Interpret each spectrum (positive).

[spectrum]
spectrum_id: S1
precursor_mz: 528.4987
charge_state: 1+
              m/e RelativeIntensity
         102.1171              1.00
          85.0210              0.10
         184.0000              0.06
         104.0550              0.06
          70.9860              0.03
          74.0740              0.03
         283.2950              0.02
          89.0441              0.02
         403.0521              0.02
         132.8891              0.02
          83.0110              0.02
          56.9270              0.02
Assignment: Best ion formula, uncertain: C32H66NO4+. Much of the strong signal is not assigned to this ion. Retention 2211 s.

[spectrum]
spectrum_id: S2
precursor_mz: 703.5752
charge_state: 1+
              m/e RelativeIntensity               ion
         184.0280              1.00       C8H9O3P+•
         185.0070              0.18
         186.0730              0.07
          85.9370              0.04
         415.1671              0.02
         679.6461              0.02
Assignment: Best ion formula, uncertain: C39H80N2O6P+. Retention 2211 s.

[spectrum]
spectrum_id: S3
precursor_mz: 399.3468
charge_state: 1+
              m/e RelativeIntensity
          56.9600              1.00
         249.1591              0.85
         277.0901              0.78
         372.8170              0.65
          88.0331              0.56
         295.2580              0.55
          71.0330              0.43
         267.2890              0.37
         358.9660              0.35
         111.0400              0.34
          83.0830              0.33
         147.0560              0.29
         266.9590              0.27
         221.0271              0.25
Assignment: Best ion formula, uncertain: C24H47O4+. Much of the strong signal is not assigned to this ion. Retention 2211 s.

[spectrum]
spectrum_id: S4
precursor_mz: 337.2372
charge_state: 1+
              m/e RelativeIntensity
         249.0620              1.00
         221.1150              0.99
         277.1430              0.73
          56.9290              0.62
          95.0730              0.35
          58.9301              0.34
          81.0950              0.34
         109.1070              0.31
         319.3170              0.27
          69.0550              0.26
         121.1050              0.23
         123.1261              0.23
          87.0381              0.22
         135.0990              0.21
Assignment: Best ion formula, uncertain: C20H33O4+. Much of the strong signal is not assigned to this ion. Retention 2211 s.

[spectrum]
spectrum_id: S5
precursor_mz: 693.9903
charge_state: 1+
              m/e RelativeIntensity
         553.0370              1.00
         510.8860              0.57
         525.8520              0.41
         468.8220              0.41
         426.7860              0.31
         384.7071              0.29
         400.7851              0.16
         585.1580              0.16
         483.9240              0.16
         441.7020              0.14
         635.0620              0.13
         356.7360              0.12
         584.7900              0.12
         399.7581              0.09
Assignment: Likely inorganic or metal-containing ion. Retention 2211 s.

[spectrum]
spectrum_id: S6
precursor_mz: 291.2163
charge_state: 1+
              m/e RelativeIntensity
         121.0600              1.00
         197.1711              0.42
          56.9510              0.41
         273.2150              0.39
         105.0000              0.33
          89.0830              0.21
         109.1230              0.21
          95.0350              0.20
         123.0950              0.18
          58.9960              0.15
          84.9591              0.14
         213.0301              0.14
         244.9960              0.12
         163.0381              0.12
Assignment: No confident formula. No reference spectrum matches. Retention 2211 s.

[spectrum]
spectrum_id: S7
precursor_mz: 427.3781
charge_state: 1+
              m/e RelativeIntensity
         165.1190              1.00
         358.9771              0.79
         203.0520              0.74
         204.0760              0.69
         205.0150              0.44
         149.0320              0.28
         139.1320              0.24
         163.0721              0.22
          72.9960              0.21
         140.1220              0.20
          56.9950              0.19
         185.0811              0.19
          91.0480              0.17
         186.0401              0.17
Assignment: Best ion formula, uncertain: C26H51O4+. A better scan would help confirm this. Much of the strong signal is not assigned to this ion. Retention 2212 s.

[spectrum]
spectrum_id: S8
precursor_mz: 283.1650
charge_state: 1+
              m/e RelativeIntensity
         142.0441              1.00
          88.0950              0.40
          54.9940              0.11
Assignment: Best ion formula, uncertain: C14H23N2O4+. A better scan would help confirm this. Much of the strong signal is not assigned to this ion. Retention 2212 s.

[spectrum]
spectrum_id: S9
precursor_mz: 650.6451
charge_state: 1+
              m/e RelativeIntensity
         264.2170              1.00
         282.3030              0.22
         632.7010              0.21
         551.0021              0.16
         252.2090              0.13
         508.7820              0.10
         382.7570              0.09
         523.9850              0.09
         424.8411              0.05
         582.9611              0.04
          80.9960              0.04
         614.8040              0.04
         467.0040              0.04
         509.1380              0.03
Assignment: The ion is C42H84NO3+. A better scan would help confirm this. Much of the strong signal is not assigned to this ion. Retention 2212 s.

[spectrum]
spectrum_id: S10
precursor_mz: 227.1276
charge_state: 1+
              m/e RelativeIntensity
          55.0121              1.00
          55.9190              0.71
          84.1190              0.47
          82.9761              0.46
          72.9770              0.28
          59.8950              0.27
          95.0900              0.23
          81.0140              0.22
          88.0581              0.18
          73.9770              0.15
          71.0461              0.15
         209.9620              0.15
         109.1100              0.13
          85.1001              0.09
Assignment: The ion is C12H19O4+. A better scan would help confirm this. Much of the strong signal is not assigned to this ion. Retention 2212 s.

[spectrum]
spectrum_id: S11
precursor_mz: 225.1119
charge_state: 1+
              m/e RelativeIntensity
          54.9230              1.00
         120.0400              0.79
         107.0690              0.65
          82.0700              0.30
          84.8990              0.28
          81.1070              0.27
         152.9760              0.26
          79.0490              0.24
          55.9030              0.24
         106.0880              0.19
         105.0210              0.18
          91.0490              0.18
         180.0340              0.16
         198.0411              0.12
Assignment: The ion is C12H17O4+. A better scan would help confirm this. Much of the strong signal is not assigned to this ion. Retention 2212 s.

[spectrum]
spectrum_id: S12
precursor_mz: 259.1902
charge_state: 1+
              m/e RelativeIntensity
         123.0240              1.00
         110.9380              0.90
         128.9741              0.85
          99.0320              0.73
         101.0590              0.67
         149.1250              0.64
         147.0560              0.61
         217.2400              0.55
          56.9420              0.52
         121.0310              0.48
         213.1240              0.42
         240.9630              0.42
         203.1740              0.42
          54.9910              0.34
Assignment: No confident formula. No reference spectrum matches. Retention 2212 s.

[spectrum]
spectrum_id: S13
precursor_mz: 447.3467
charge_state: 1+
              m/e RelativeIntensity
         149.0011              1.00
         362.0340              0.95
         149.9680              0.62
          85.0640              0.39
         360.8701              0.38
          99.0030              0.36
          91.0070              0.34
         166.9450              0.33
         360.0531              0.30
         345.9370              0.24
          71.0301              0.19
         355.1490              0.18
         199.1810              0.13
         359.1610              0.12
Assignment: Best ion formula, uncertain: C28H47O4+. Much of the strong signal is not assigned to this ion. Retention 2212 s.

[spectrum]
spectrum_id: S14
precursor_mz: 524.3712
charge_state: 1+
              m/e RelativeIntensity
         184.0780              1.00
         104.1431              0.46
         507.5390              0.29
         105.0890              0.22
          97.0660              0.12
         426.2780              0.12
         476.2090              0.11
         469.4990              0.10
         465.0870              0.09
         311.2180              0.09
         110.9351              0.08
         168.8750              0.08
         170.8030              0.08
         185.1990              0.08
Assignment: The ion is C26H55NO7P+. Much of the strong signal is not assigned to this ion. Retention 2212 s.

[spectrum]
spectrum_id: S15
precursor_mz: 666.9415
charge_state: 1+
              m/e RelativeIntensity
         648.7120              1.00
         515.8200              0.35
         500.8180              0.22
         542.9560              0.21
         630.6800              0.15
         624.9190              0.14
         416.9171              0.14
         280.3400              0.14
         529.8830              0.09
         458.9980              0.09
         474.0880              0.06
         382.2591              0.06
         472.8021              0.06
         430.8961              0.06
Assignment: Likely inorganic or metal-containing ion. Retention 2212 s.

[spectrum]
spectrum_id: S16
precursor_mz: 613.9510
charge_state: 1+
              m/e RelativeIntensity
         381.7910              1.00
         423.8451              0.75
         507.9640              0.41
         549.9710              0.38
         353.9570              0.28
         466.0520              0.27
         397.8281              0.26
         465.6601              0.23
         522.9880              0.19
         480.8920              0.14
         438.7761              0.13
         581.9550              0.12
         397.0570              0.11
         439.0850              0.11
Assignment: Likely inorganic or metal-containing ion. Retention 2213 s.

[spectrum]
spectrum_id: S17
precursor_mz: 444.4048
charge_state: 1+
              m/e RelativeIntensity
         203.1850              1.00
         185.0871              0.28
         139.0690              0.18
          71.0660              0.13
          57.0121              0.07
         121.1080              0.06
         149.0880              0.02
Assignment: The ion is C26H54NO4+. A better scan would help confirm this. Much of the strong signal is not assigned to this ion. Retention 2213 s.

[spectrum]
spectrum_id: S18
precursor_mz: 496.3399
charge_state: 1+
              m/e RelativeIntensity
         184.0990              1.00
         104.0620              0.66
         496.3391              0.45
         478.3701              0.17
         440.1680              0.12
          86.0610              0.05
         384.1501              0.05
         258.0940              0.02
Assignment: Best ion formula, uncertain: C24H51NO7P+. A better scan would help confirm this. Much of the strong signal is not assigned to this ion. Retention 2213 s.

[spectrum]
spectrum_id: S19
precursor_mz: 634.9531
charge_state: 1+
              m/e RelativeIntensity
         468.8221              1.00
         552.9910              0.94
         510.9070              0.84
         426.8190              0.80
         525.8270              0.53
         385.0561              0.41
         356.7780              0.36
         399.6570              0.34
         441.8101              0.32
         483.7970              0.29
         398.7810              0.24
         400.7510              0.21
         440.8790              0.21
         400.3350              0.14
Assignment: Likely inorganic or metal-containing ion. Retention 2213 s.

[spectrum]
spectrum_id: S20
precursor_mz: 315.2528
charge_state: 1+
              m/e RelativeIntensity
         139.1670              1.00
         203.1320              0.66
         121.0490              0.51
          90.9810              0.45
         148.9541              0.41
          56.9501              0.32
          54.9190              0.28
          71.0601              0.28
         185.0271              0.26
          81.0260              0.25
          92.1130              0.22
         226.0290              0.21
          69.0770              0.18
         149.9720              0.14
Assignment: Best ion formula, uncertain: C18H35O4+. Much of the strong signal is not assigned to this ion. Retention 2213 s.

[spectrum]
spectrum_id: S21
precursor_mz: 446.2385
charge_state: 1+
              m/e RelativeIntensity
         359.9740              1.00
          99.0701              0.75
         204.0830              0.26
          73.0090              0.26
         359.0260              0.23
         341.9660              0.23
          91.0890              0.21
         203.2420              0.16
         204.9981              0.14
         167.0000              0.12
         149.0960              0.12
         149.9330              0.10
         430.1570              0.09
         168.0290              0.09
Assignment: Best ion formula, uncertain: C21H36NO9+. Much of the strong signal is not assigned to this ion. Retention 2213 s.

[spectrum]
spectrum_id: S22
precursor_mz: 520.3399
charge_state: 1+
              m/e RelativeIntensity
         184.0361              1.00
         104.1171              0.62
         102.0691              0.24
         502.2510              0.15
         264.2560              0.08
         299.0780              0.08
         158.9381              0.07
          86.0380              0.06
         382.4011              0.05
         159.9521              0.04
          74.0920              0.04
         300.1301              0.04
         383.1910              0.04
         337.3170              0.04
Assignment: The ion is C26H51NO7P+. A better scan would help confirm this. Retention 2213 s.

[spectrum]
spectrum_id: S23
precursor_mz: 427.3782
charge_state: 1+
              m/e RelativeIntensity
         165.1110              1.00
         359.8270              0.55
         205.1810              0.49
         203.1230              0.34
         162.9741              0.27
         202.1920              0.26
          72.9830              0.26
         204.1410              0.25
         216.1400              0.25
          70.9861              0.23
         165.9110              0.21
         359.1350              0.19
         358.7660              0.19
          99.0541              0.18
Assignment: Best ion formula, uncertain: C26H51O4+. Much of the strong signal is not assigned to this ion. Retention 2213 s.

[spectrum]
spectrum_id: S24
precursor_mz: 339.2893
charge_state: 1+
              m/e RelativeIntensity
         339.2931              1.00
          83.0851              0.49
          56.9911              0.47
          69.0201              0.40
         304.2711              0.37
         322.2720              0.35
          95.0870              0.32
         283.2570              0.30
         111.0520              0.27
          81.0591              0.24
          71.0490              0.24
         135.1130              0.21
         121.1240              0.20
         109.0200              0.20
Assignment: No confident formula. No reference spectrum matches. Retention 2213 s.

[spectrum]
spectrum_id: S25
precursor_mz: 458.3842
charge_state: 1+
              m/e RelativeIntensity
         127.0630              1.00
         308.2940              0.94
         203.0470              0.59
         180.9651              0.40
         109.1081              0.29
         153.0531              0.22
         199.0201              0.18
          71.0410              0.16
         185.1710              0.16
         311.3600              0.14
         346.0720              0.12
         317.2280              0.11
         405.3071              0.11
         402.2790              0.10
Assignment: Best ion formula, uncertain: C26H52NO5+. Retention 2214 s.

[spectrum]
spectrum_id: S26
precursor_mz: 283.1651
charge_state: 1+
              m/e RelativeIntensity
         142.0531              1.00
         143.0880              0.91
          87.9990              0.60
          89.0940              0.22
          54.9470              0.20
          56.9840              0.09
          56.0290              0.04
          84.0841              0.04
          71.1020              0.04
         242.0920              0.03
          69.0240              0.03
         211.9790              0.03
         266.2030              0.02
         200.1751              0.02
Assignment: Best ion formula, uncertain: C14H23N2O4+. A better scan would help confirm this. Much of the strong signal is not assigned to this ion. Retention 2214 s.

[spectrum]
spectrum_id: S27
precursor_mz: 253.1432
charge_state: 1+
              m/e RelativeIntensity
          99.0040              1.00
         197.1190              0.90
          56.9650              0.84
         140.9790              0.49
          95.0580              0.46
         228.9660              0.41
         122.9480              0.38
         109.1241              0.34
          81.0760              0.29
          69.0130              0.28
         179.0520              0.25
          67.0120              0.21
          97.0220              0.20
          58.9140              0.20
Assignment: No confident formula. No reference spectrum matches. Retention 2214 s.

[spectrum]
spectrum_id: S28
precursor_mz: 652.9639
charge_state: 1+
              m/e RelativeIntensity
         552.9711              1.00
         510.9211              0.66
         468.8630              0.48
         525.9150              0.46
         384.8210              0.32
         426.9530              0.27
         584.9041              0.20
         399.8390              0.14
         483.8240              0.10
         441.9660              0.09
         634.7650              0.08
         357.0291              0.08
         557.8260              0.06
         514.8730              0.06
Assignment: Likely inorganic or metal-containing ion. Retention 2214 s.

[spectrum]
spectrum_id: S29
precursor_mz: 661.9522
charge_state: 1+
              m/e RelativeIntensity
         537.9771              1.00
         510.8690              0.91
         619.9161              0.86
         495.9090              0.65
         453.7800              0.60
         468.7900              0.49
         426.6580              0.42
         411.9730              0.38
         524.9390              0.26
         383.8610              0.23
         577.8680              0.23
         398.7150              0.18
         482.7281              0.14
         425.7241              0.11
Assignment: Likely inorganic or metal-containing ion. Retention 2214 s.

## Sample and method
Source: Homo sapiens
Acquired on: Orbitrap Eclipse
Material: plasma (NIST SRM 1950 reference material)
Method: MS/MS in quadrupole linear ion trap
Project: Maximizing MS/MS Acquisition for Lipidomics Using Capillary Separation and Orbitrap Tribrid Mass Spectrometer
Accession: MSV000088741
